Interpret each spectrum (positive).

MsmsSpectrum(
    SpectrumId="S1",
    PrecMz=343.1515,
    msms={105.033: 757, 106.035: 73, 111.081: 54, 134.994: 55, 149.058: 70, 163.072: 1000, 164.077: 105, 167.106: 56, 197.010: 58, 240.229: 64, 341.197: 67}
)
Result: Ion formula C20H23O5+; adduct and structure open. A better scan would help confirm this. Some main peaks are unassigned, so the spectrum may be mixed. Elutes at 5.3 min.

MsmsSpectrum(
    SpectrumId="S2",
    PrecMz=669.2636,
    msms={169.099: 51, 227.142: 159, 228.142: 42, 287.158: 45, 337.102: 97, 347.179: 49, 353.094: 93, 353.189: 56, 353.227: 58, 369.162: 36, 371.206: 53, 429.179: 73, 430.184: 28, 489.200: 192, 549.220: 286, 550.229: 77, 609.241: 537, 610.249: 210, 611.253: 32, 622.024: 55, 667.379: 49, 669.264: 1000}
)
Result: Neutral losses: C2H4O2 to 609.241, C6H12O6 to 489.200. Elutes at 5.4 min.

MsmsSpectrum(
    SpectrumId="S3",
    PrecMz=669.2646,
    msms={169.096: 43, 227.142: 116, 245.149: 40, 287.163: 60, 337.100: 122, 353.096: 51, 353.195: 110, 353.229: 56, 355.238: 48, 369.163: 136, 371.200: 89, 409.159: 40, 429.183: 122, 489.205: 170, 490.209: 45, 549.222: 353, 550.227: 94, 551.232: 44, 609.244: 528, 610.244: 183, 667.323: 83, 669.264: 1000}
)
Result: Neutral losses: C2H4O2 to 609.244, C6H12O6 to 489.205. Elutes at 5.4 min.

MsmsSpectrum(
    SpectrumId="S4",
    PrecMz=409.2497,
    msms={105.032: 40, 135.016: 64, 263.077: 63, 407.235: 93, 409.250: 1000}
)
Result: Best ion formula, uncertain: C25H33N2O3+. Elutes at 5.5 min.

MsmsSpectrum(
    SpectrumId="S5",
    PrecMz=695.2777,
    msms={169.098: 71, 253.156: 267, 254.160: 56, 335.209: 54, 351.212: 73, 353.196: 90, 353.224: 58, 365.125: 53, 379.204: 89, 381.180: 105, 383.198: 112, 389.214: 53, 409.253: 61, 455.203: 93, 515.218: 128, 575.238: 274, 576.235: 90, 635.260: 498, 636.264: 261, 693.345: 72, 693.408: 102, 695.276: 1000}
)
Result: Neutral losses: C2H4O2 to 635.260, C6H12O6 to 515.218. Elutes at 5.5 min.

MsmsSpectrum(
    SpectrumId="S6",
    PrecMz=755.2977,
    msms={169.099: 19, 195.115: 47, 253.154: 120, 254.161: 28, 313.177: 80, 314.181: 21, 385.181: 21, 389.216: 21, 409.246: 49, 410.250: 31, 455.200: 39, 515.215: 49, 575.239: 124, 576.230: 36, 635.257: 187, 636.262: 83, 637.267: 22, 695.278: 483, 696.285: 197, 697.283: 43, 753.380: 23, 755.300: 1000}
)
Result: Neutral losses: C2H4O2 to 695.278, C6H12O6 to 575.239. Elutes at 5.5 min.

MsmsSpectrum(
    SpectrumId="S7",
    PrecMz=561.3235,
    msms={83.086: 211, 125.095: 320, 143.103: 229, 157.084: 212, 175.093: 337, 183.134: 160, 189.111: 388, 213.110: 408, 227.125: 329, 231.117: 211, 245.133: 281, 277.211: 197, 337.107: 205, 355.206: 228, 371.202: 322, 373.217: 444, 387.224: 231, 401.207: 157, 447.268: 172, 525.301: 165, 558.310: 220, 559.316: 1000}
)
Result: Ion formula C28H49O11+; adduct and structure open. A better scan would help confirm this. Elutes at 5.6 min.

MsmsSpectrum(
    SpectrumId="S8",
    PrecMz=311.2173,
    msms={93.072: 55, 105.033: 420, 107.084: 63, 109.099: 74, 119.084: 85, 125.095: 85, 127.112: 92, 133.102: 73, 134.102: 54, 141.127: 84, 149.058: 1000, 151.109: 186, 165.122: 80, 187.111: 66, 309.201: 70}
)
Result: Small ions: 165.122 C6H17N2O3+, 93.072 C7H9+. Elutes at 5.6 min.

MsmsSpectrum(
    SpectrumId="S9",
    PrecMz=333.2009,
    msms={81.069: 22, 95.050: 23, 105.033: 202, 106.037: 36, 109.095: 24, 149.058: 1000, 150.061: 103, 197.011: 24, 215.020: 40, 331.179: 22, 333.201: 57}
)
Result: Best ion formula, uncertain: C18H30NaO4+. This ion alone may not settle the call. Estimated probability 0.68. Elutes at 5.6 min.
Peaks:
149.058 C7H10NaO2+
333.201 C18H30NaO4+ precursor

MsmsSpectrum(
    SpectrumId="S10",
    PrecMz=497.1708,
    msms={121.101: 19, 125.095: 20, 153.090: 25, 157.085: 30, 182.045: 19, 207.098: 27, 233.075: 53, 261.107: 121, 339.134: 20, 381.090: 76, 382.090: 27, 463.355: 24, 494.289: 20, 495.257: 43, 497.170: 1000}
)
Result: Best ion formula, uncertain: C23H29O12+. This spectrum alone may not be enough to confirm it. Elutes at 5.6 min.

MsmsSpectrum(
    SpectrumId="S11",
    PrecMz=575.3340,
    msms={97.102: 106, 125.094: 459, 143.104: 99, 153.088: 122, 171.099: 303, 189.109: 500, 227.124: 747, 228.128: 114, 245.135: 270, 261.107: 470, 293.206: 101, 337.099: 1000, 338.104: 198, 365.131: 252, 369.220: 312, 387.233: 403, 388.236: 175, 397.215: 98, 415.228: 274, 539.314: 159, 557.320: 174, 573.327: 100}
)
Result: Neutral losses: H2O to 557.320, 2 H2O to 539.314. Small ions: 97.102 C7H13+. Elutes at 5.7 min.

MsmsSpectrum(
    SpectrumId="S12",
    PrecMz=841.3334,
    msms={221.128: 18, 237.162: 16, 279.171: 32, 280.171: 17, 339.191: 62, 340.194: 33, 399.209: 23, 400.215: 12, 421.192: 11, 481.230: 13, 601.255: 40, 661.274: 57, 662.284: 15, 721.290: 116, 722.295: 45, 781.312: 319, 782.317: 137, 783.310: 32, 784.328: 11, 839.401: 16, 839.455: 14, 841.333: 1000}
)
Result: Neutral losses: C2H4O2 to 781.312, C6H12O6 to 661.274. Elutes at 5.7 min.

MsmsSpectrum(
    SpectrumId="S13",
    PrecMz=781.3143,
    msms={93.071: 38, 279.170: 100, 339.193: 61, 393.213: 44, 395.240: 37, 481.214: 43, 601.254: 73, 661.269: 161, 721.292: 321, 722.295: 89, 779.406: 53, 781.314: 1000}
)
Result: Neutral losses: C2H4O2 to 721.292, C6H12O6 to 601.254. Small ions: 93.071 C7H9+. Elutes at 5.7 min.

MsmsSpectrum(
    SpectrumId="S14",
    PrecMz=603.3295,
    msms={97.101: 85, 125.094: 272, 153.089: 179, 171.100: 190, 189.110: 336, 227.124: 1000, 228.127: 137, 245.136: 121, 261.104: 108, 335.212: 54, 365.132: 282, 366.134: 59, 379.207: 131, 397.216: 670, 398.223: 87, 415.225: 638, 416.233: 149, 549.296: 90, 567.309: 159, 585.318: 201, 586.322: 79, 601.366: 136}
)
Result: Best ion formula, uncertain: C30H49O12+. What was isolated is the M+2 isotope of that ion. Elutes at 5.9 min.

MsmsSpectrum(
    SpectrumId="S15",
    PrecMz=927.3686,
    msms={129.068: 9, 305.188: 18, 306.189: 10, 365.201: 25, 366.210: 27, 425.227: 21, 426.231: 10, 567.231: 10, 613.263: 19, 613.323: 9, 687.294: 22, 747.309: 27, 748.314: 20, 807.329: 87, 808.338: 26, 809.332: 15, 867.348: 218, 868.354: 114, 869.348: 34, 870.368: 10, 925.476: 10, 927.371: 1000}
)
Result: Neutral losses: C2H4O2 to 867.348, C6H12O6 to 747.309. Elutes at 5.9 min.

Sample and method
Species: Homo sapiens
Acquired on: maXis
Preparation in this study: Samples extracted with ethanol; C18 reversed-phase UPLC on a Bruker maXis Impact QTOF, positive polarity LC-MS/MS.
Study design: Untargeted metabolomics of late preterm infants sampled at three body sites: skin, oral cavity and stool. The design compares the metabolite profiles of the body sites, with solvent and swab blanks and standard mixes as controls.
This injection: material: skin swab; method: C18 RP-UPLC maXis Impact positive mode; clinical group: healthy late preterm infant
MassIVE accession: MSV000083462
